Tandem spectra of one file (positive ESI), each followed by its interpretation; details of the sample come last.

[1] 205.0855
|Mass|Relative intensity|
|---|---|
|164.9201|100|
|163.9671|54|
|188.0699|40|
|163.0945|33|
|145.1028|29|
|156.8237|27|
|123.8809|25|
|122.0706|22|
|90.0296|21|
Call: Best ion formula, uncertain: C12H13O3+. A better scan would help confirm this. It comes off at 3.3 min.

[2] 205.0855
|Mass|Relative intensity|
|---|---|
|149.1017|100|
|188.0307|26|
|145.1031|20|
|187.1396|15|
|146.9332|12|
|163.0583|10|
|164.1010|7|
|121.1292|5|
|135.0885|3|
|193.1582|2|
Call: Best ion formula, uncertain: C12H13O3+. A better scan would help confirm this. Some main peaks are unassigned, so the spectrum may be mixed. It comes off at 3.3 min.

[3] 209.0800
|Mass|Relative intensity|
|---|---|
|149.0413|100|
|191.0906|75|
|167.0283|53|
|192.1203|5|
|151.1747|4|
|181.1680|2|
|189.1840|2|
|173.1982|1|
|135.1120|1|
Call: Best ion formula, uncertain: C11H13O4+. A better scan would help confirm this. Some main peaks are unassigned, so the spectrum may be mixed. It comes off at 3.4 min.

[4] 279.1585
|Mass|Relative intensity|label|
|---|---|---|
|149.0229|100|C8H5O3+|
|109.1001|3||
|170.2102|2||
|113.0468|2||
Call: C16H23O4+; most likely C16H22O4 as [M+H]+. No structure assigned. Class: Benzene and substituted derivatives. (p = 0.86). It comes off at 3.4 min.
Chance of each structure for C16H22O4 [M+H]+: Dibutyl phthalate, CCCCOC(=O)c1ccccc1C(=O)OCCCC (30%); Octyl hydrogen phthalate, CCCCCCCCOC(=O)c1ccccc1C(=O)O (6%); Diisobutyl phthalate, CC(C)COC(=O)c1ccccc1C(=O)OCC(C)C (6%); other (58%)

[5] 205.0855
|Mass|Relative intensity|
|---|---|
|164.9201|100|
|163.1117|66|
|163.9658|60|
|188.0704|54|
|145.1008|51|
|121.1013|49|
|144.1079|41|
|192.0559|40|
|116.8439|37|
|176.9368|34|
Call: Best ion formula, uncertain: C12H13O3+. A better scan would help confirm this. It comes off at 3.4 min.

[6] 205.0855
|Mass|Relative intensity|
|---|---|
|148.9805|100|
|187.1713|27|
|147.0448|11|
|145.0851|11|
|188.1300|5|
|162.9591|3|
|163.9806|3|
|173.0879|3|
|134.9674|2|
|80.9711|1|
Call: Best ion formula, uncertain: C12H13O3+. A better scan would help confirm this. Some main peaks are unassigned, so the spectrum may be mixed. It comes off at 3.4 min.

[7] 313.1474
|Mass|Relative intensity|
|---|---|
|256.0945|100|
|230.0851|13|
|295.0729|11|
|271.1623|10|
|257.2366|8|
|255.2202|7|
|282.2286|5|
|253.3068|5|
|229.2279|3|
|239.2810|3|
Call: Tentatively olanzapine, Cc1cc2c(s1)Nc1ccccc1N=C2N1CCN(C)CC1 (C17H20N4S, [M+H]+). Some main peaks are unassigned, so the spectrum may be mixed. It comes off at 3.6 min.

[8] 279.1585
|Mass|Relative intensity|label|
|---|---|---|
|149.0230|100|C8H5O3+|
|279.1596|6|C16H23O4+ (precursor)|
|109.1005|3||
|138.1274|2||
|255.1060|2||
Call: C16H23O4+; most likely C16H22O4 as [M+H]+. No structure assigned. Class: Benzene and substituted derivatives. (p = 0.84). It comes off at 3.6 min.
Chance of each structure for C16H22O4 [M+H]+: Dibutyl phthalate, CCCCOC(=O)c1ccccc1C(=O)OCCCC (32%); Octyl hydrogen phthalate, CCCCCCCCOC(=O)c1ccccc1C(=O)O (7%); Diisobutyl phthalate, CC(C)COC(=O)c1ccccc1C(=O)OCC(C)C (7%); other (54%)

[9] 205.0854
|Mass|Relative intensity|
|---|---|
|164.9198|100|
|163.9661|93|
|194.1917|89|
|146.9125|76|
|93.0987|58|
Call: Best ion formula, uncertain: C12H13O3+. A better scan would help confirm this. It comes off at 3.6 min.

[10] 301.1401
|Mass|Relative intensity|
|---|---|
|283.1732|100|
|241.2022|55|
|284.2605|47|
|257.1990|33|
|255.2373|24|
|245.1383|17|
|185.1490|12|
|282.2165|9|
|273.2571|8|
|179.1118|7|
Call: Ion formula C16H22NaO4+; adduct and structure open. This ion alone may not settle the call. It comes off at 3.6 min.

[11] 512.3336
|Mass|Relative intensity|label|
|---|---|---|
|184.0730|100|C5H15NO4P+|
|104.1066|38|C5H14NO+|
|512.3337|36|C24H51NO8P+ (precursor)|
|494.3233|11|C24H49NO7P+|
|258.1096|2||
|311.2579|2||
Call: Tentatively the lipid LPC 16:0;O (C24H50NO8P, [M+H]+). (p = 0.99). It comes off at 3.6 min.

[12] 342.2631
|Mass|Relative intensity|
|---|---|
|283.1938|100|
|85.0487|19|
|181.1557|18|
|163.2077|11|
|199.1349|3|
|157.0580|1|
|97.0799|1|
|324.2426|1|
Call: Best ion formula, uncertain: C19H36NO4+. A better scan would help confirm this. Some main peaks are unassigned, so the spectrum may be mixed. It comes off at 3.7 min.

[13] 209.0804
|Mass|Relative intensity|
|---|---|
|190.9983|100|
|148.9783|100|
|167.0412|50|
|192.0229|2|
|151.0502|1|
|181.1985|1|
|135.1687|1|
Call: Likely calcium adduct ion: CaC5H17N2O4+. A better scan would help confirm this. (p = 0.67). It comes off at 3.8 min.

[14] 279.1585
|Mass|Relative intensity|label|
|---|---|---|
|149.0230|100|C8H5O3+|
|243.2107|3||
|261.2209|3||
|193.1368|2||
Call: C16H23O4+; most likely C16H22O4 as [M+H]+. No structure assigned. Class: Benzene and substituted derivatives. (p = 0.77). It comes off at 3.9 min.
Chance of each structure for C16H22O4 [M+H]+: Dibutyl phthalate, CCCCOC(=O)c1ccccc1C(=O)OCCCC (28%); Diisobutyl phthalate, CC(C)COC(=O)c1ccccc1C(=O)OCC(C)C (6%); Octyl hydrogen phthalate, CCCCCCCCOC(=O)c1ccccc1C(=O)O (5%); other (61%)

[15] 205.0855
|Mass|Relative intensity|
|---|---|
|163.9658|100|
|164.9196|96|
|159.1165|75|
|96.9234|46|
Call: Best ion formula, uncertain: C12H13O3+. A better scan would help confirm this. It comes off at 3.9 min.

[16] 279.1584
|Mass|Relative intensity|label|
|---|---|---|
|149.0230|100|C8H5O3+|
|95.0859|3||
|121.1009|2||
|244.2457|2||
|168.0851|2||
|98.9520|2||
Call: Tentatively Dibutyl phthalate, CCCCOC(=O)c1ccccc1C(=O)OCCCC or a related isomer (C16H22O4, [M+H]+). Class: Benzene and substituted derivatives. (p = 0.52). It comes off at 4.0 min.
Chance of each structure for C16H22O4 [M+H]+: Dibutyl phthalate, CCCCOC(=O)c1ccccc1C(=O)OCCCC (52%); Diisobutyl phthalate, CC(C)COC(=O)c1ccccc1C(=O)OCC(C)C (7%); MEHP, CCCCC(CC)COC(=O)c1ccccc1C(=O)O (5%); other (36%)

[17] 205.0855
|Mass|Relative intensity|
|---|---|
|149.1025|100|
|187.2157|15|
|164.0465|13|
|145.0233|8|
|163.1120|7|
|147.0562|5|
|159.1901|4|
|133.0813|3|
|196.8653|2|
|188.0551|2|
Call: Best ion formula, uncertain: C12H13O3+. A better scan would help confirm this. Some main peaks are unassigned, so the spectrum may be mixed. It comes off at 4.0 min.

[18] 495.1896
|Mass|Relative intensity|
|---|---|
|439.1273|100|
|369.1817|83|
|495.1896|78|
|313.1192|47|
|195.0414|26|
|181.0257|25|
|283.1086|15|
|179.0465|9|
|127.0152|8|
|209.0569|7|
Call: Candidate ion formulas, none certain: C21H37O9P2+ 0.78. The first would be C21H36O9P2 as [M+H]+. Under C21H37O9P2+: fragments: 439.1273 C17H29O9P2+, 369.1817 C19H30O5P+, 313.1192 C15H22O5P+, 283.1086 C14H20O4P+, 209.0569 C7H14O5P+, 195.0414 C6H12O5P+, 181.0257 C5H10O5P+, 179.0465 C6H12O4P+, 127.0152 C2H8O4P+. Precursor loses C4H8 to 439.1273. It comes off at 4.1 min.

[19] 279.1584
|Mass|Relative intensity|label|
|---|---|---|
|149.0231|100|C8H5O3+|
|95.0847|3||
|123.1177|2||
|227.2379|2||
|255.7931|2||
Call: C16H23O4+; most likely C16H22O4 as [M+H]+. No structure assigned. Class: Benzene and substituted derivatives. (p = 0.84). It comes off at 4.2 min.
Chance of each structure for C16H22O4 [M+H]+: Dibutyl phthalate, CCCCOC(=O)c1ccccc1C(=O)OCCCC (32%); Octyl hydrogen phthalate, CCCCCCCCOC(=O)c1ccccc1C(=O)O (6%); Diisobutyl phthalate, CC(C)COC(=O)c1ccccc1C(=O)OCC(C)C (4%); other (58%)

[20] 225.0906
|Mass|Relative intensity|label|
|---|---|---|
|197.0959|100|C14H13O+|
|225.0909|63|C15H13O2+ (precursor)|
|165.0697|26|C13H9+|
|105.0331|6|C7H5O+|
|133.0283|1||
|193.0650|1||
Call: Tentatively methyl 2-hydroxy-2,2-diphenylacetate, COC(=O)C(O)(c1ccccc1)c1ccccc1 (C15H14O3, [M+H-H2O]+). (p = 0.69). It comes off at 4.2 min.
Chance of each structure for C15H14O3 [M+H-H2O]+: methyl 2-hydroxy-2,2-diphenylacetate, COC(=O)C(O)(c1ccccc1)c1ccccc1 (69%); other (31%)

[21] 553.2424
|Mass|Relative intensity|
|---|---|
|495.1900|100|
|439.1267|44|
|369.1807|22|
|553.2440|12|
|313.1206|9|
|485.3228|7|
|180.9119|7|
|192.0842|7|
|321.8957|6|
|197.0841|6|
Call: Not annotated. It comes off at 4.3 min.

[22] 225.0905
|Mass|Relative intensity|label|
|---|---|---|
|197.0958|100|C14H13O+|
|225.0907|60|C15H13O2+ (precursor)|
|165.0696|23|C13H9+|
|105.0331|6|C7H5O+|
|133.0282|1||
Call: Tentatively methyl 2-hydroxy-2,2-diphenylacetate, COC(=O)C(O)(c1ccccc1)c1ccccc1 (C15H14O3, [M+H-H2O]+). (p = 0.69). It comes off at 4.3 min.
Chance of each structure for C15H14O3 [M+H-H2O]+: methyl 2-hydroxy-2,2-diphenylacetate, COC(=O)C(O)(c1ccccc1)c1ccccc1 (69%); other (31%)

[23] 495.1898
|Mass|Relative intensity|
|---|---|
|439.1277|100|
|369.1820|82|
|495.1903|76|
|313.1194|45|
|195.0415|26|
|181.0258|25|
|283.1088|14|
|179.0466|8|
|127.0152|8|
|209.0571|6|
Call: Candidate ion formulas, none certain: C21H37O9P2+ 0.59. The first would be C21H36O9P2 as [M+H]+. Under C21H37O9P2+: fragments: 439.1277 C17H29O9P2+, 369.1820 C19H30O5P+, 313.1194 C15H22O5P+, 283.1088 C14H20O4P+, 209.0571 C7H14O5P+, 195.0415 C6H12O5P+, 181.0258 C5H10O5P+, 179.0466 C6H12O4P+, 127.0152 C2H8O4P+. Precursor loses C4H8 to 439.1277. It comes off at 4.5 min.

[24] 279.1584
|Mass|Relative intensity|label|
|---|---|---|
|149.0230|100|C8H5O3+|
|95.0850|3||
|238.2920|2||
|188.0497|2||
|248.0174|2||
Call: C16H23O4+; most likely C16H22O4 as [M+H]+. No structure assigned. Class: Benzene and substituted derivatives. (p = 0.85). It comes off at 4.5 min.
Chance of each structure for C16H22O4 [M+H]+: Dibutyl phthalate, CCCCOC(=O)c1ccccc1C(=O)OCCCC (30%); Diisobutyl phthalate, CC(C)COC(=O)c1ccccc1C(=O)OCC(C)C (5%); Octyl hydrogen phthalate, CCCCCCCCOC(=O)c1ccccc1C(=O)O (5%); other (60%)

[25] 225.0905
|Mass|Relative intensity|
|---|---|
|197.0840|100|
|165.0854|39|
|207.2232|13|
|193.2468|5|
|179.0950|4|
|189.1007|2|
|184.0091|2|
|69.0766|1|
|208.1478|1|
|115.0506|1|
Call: Ion formula C15H13O2+; adduct and structure open. A better scan would help confirm this. Some main peaks are unassigned, so the spectrum may be mixed. It comes off at 4.5 min.

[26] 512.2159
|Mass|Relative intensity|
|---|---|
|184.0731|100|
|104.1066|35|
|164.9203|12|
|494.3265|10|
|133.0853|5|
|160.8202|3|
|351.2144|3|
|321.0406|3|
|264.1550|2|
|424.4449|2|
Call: Small ions: 133.0853 C6H13O3+, 104.1066 C5H14NO+. Often a marker: 104.1066 (choline); isomers are possible. It comes off at 4.6 min.

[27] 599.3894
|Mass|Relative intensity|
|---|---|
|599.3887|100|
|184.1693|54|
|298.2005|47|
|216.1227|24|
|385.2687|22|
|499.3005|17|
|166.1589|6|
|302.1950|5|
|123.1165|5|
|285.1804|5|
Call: Candidate ion formulas, none certain: C31H55N2O9+ 0.11. Small ions: 166.1589 C11H20N+, 123.1165 C9H15+. It comes off at 4.6 min.

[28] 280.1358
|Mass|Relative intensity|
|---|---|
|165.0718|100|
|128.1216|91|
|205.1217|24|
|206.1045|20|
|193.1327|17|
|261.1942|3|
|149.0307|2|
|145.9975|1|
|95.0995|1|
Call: Best ion formula, uncertain: C15H22NO2S+. It comes off at 4.7 min.

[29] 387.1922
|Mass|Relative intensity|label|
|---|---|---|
|331.1299|100|C18H15N6O+|
|175.0152|12||
|387.1928|11|C22H23N6O+ (precursor)|
|275.0675|9||
|231.0778|7||
|101.0593|2||
|227.0466|1||
Call: Best ion formula, uncertain: C22H23N6O+. Possibly formed in the source. (p = 0.68). It comes off at 4.7 min.

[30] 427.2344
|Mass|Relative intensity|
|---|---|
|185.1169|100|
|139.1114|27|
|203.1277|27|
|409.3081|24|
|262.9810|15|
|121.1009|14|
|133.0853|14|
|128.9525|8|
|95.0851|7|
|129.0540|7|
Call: Small ions: 139.1114 C9H15O+, 133.0853 C6H13O3+, 129.0540 C6H9O3+, 121.1009 C9H13+, 95.0851 C7H11+. It comes off at 4.8 min.

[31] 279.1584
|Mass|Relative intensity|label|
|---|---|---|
|149.0230|100|C8H5O3+|
|128.0858|2||
|176.2040|2||
|95.0850|2||
Call: C16H23O4+; most likely C16H22O4 as [M+H]+. No structure assigned. Class: Benzene and substituted derivatives. (p = 0.86). It comes off at 4.9 min.
Chance of each structure for C16H22O4 [M+H]+: Dibutyl phthalate, CCCCOC(=O)c1ccccc1C(=O)OCCCC (32%); Diisobutyl phthalate, CC(C)COC(=O)c1ccccc1C(=O)OCC(C)C (7%); Octyl hydrogen phthalate, CCCCCCCCOC(=O)c1ccccc1C(=O)O (7%); other (54%)

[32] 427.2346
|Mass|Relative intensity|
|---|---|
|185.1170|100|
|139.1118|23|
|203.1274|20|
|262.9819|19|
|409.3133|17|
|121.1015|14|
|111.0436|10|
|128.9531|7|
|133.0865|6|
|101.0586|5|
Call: Small ions: 139.1118 C9H15O+, 111.0436 C6H7O2+. It comes off at 4.9 min.

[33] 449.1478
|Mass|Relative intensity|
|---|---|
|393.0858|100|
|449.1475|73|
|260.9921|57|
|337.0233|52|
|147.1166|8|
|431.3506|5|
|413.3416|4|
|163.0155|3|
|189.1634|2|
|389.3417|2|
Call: Candidate ion formulas, none certain: C19H31O8P2+ 0.30; C24H27NaO5P+ 0.12. Precursor loses C4H8 to 393.0858. Small ions: 147.1166 C11H15+. It comes off at 5.0 min.

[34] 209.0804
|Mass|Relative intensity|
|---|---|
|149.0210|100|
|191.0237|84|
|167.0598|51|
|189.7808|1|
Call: Reads as siloxane background ion. A better scan would help confirm this. (p = 0.93). It comes off at 5.0 min.

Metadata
Species: Homo sapiens
Acquired on: LTQ Velos ETD
Clinical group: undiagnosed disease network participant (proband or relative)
Material: blood plasma
Method: LC-MS/MS lipidomics positive mode
Title: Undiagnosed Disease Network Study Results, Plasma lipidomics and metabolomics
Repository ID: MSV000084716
